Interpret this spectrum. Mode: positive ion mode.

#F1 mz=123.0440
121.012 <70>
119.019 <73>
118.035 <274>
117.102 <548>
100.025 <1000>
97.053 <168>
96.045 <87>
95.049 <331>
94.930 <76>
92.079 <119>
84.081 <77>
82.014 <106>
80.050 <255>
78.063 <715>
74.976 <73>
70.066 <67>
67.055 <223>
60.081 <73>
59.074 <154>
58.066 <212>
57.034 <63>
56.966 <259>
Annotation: Best ion formula, uncertain: C7H7O2+. Some main peaks are unassigned, so the spectrum may be mixed. Elutes at 0.2 min.

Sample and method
MS platform: Q Exactive Plus
Preparation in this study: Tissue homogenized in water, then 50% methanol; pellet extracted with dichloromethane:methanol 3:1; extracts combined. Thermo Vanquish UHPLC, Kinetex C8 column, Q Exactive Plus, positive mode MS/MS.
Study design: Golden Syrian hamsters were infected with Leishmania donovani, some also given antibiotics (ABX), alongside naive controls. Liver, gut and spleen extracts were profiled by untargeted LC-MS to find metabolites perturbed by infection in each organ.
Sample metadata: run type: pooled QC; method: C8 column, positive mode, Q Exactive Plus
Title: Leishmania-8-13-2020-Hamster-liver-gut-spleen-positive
